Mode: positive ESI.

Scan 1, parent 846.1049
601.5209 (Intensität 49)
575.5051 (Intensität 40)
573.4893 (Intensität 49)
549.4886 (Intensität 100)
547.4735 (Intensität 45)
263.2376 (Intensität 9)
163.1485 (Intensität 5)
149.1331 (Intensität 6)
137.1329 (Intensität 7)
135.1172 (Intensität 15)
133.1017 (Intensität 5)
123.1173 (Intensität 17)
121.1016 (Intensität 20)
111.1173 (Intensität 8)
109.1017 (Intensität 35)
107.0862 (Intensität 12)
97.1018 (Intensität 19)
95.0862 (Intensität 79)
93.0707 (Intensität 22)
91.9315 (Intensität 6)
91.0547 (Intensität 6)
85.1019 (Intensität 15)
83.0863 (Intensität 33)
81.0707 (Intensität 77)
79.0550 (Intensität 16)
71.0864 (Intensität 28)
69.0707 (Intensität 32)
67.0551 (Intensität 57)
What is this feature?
Fragments with one fitting formula: 149.1331 C11H17+, 137.1329 C10H17+, 123.1173 C9H15+, 121.1016 C9H13+, 111.1173 C8H15+, 109.1017 C8H13+, 107.0862 C8H11+, 97.1018 C7H13+, 95.0862 C7H11+, 93.0707 C7H9+, 91.0547 C7H7+, 85.1019 C6H13+, 83.0863 C6H11+, 81.0707 C6H9+, 79.0550 C6H7+, 71.0864 C5H11+, 69.0707 C5H9+, 67.0551 C5H7+. tR 16.2 min.

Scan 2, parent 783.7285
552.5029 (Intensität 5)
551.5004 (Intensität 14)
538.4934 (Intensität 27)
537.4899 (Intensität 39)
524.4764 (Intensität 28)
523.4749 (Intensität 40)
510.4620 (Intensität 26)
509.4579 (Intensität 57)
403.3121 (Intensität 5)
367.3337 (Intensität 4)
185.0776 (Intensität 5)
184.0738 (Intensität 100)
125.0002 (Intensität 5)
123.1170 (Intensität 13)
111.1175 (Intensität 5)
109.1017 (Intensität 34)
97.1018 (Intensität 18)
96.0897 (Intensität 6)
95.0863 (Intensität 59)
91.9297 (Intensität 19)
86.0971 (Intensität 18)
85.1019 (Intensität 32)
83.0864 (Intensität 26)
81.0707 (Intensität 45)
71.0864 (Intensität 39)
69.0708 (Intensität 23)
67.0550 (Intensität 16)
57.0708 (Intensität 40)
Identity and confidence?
Fragments with one fitting formula: 109.1017 C8H13+, 97.1018 C7H13+, 95.0863 C7H11+, 86.0971 C5H12N+, 85.1019 C6H13+, 83.0864 C6H11+, 81.0707 C6H9+, 71.0864 C5H11+, 69.0708 C5H9+, 67.0550 C5H7+, 57.0708 C4H9+. tR 16.2 min.

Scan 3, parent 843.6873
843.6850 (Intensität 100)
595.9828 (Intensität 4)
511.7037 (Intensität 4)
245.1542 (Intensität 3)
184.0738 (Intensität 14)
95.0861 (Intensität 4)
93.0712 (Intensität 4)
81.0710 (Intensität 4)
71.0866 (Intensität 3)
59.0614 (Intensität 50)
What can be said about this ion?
Ion formula probably C51H96KO6+. This ion alone may not settle the call. tR 16.4 min.

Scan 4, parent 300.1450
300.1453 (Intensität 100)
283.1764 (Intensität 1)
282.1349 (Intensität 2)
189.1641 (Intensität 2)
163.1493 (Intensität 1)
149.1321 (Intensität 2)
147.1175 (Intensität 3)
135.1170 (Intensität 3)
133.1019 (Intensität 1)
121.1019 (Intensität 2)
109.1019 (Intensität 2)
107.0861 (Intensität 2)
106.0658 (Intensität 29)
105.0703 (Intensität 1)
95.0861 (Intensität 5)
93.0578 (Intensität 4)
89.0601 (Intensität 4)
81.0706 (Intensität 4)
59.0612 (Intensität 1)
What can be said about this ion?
Candidate ion formulas, none certain: C14H22NO6+, score 0.88. If right, neutral C14H21NO6, [M+H]+. If C14H22NO6+: fragments: 282.1349 C14H20NO5+, 163.1493 C12H19+, 149.1321 C11H17+, 147.1175 C11H15+, 135.1170 C10H15+, 133.1019 C10H13+, 121.1019 C9H13+, 109.1019 C8H13+, 107.0861 C8H11+, 106.0658 C7H8N+, 105.0703 C8H9+, 95.0861 C7H11+, 89.0601 C4H9O2+, 81.0706 C6H9+. tR 16.8 min.

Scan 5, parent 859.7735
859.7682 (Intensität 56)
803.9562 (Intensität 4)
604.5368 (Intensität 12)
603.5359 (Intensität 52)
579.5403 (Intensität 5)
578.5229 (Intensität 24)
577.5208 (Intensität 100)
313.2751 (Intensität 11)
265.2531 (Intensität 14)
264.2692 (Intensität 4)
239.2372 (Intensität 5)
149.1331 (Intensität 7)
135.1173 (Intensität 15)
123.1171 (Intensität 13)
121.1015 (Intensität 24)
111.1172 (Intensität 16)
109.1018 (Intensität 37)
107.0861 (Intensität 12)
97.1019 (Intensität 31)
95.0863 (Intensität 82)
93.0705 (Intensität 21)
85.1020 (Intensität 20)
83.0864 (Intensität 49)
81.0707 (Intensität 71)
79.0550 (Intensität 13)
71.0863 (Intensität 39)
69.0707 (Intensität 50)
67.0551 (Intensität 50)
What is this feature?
Fragments with one fitting formula: 149.1331 C11H17+, 135.1173 C10H15+, 121.1015 C9H13+, 111.1172 C8H15+, 109.1018 C8H13+, 107.0861 C8H11+, 97.1019 C7H13+, 95.0863 C7H11+, 93.0705 C7H9+, 85.1020 C6H13+, 83.0864 C6H11+, 81.0707 C6H9+, 79.0550 C6H7+, 71.0863 C5H11+, 69.0707 C5H9+, 67.0551 C5H7+. tR 16.8 min.

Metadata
Organism or sample type: Homo sapiens
Acquired on: Q-Exactive
Preparation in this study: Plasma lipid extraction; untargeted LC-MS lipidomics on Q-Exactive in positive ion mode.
Method: positive mode LC-MS, Q-Exactive
Clinical group: normal control
Material: plasma
Study: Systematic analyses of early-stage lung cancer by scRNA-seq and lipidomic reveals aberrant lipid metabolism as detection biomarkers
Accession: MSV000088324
